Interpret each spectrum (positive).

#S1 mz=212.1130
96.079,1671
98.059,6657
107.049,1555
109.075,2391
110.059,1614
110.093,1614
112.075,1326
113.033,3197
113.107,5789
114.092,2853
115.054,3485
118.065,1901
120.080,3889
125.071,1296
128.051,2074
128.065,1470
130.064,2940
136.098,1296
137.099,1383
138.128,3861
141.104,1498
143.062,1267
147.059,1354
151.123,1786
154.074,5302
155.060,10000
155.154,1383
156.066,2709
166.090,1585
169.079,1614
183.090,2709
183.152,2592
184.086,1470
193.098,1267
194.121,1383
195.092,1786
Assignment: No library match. Formula: undetermined. Fragments with one fitting formula: 113.107 C6H13N2+. Elutes at 1.8 min.

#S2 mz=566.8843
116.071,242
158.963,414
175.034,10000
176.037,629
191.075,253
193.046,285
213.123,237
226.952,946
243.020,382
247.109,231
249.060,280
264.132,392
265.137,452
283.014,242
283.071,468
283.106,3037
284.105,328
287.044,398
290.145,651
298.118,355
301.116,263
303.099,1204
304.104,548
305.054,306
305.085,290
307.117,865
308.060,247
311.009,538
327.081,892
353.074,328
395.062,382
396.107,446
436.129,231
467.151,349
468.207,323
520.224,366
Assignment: Reads as inorganic or metal-containing ion. A better scan would help confirm this. Estimated probability 0.65. Elutes at 1.6 min.

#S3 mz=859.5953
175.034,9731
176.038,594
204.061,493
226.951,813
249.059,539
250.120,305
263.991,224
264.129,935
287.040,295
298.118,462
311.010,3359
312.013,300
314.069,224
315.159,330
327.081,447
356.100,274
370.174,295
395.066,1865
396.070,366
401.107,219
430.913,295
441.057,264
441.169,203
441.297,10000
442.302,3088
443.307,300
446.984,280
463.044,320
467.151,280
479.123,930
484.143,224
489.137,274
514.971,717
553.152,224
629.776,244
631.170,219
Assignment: Tentative composition C52H84NaO8+. A better scan would help confirm this. Estimated probability 0.87. Elutes at 1.6 min.
Possible structures for C26H42O4 [2M+Na]+ (probability): Diisononyl phthalate, CC(C)CCCCCCOC(=O)c1ccccc1C(=O)OCCCCCCC(C)C 29% | Dinonyl phthalate, CCCCCCCCCOC(=O)c1ccccc1C(=O)OCCCCCCCCC 5% | bis(2-ethylheptyl) benzene-1,2-dicarboxylate, CCCCCC(CC)COC(=O)c1ccccc1C(=O)OCC(CC)CCCCC 4% | bis(2,6-dimethylheptyl) benzene-1,2-dicarboxylate, CC(C)CCCC(C)COC(=O)c1ccccc1C(=O)OCC(C)CCCC(C)C 4% | Di(2,6-dimethyl-4-heptyl) phthalate, CC(C)CC(CC(C)C)OC(=O)c1ccccc1C(=O)OC(CC(C)C)CC(C)C 3% | something else 55%

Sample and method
Organism: Photorhabdus or Xenorhabdus
MS platform: impact
Preparation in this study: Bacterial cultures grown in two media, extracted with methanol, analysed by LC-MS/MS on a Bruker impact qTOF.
Material: bacterial culture extract
Method: Bruker impact qTOF LC-MS/MS
Extract: methanol
Data set: PhotoXeno Thai screen
Tags: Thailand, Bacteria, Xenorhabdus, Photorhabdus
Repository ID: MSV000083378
